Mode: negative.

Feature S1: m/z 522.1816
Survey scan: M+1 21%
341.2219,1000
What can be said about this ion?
Formula candidates: C21H32NO14- (87% of fragment height). Top candidate: [M-H]- of C21H33NO14. Eluted at 18.6 min. CE 35.

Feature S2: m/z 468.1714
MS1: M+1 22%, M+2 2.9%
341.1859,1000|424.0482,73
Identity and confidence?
Unknown. Eluted at 19.1 min. CE 35.

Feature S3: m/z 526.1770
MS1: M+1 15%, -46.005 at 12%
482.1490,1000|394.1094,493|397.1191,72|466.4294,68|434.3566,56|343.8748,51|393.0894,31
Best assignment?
Formula candidates: C33H24N3O4- (58% of fragment height). Eluted at 21.7 min. CE 35.

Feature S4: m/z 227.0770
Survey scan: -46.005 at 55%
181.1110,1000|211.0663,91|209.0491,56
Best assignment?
The ion is C7H15O8-. This scan alone may not settle the call. Some main peaks are unassigned, so the spectrum may be mixed. Eluted at 22.3 min. CE 35.

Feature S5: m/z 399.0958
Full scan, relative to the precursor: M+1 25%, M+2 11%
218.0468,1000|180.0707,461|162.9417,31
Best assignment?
Formula candidates: C17H20ClN2O7- (81% of fragment height). Eluted at 23.9 min. CE 35.

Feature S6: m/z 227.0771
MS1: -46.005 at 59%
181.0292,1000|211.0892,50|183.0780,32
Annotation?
The ion is C7H15O8-. Another ion of the same compound would help confirm this. Some main peaks are unassigned, so the spectrum may be mixed. Eluted at 25.5 min. CE 35.

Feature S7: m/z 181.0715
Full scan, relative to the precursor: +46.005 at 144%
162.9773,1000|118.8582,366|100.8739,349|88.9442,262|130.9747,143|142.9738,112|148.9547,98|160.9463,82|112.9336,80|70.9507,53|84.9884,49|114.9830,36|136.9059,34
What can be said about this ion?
Tentative composition C6H13O6-. Some main peaks are unassigned, so the spectrum may be mixed. Eluted at 26.7 min. CE 35.

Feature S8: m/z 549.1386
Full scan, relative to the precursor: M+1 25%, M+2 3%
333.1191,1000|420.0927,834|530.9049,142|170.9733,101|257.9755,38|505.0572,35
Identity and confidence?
Formula candidates: C16H31N4O13P2- (73% of fragment height). Eluted at 27.1 min. CE 35.

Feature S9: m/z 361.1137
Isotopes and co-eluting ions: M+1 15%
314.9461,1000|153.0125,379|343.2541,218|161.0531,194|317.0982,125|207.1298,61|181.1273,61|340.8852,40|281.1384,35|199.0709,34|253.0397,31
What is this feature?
Tentative composition C15H21O10-. This scan alone may not settle the call. Some main peaks are unassigned, so the spectrum may be mixed. Eluted at 29.0 min. CE 35.

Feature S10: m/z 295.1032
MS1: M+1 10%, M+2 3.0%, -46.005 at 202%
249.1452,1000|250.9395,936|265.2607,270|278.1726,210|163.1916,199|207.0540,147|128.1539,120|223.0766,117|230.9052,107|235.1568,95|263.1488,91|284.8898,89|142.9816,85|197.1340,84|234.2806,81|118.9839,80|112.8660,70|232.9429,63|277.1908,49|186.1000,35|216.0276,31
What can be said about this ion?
Tentative composition C11H19O9-. Another ion of the same compound would help confirm this. Some main peaks are unassigned, so the spectrum may be mixed. Eluted at 29.3 min. CE 35.

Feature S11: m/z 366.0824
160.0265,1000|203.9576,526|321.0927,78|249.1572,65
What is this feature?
Not annotated. The spectrum may be mixed. Eluted at 29.5 min. CE 35.

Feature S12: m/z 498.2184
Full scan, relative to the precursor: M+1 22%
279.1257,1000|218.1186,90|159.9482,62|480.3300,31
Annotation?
Formula candidates: C24H38NO6P2- (67% of fragment height). Top candidate: [M-H]- of C24H39NO6P2. Eluted at 29.9 min. CE 35.

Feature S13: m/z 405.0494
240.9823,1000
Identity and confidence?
Formula candidates: C15H17O11S- (72% of fragment height). Top candidate: [M-H]- of C15H18O11S. The spectrum may be mixed. Eluted at 32.5 min. CE 35.

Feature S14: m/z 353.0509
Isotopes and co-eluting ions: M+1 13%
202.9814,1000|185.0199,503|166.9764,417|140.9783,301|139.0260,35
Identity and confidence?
Formula candidates: C9H14N4O9P- (64% of fragment height). Eluted at 33.2 min. CE 35.

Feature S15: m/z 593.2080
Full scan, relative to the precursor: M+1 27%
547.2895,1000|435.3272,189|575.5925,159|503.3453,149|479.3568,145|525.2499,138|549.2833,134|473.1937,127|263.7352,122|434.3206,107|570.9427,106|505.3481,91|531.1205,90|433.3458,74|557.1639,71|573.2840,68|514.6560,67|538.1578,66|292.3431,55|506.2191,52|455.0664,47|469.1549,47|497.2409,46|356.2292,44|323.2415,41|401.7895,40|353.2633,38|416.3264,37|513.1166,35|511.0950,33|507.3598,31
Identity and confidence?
Tentative composition C25H37O16-. Some main peaks are unassigned, so the spectrum may be mixed. Eluted at 34.7 min. CE 35.

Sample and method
Listed for the study as a whole: Petroselinum crispum, blank sample
MS platform: LTQ-FT (Thermo Fisher Scientific)
This injection: tissue: root; treatment: cultivation shelf grown; cultivar: Paramount
Data set: LC-MS analysis of parsley
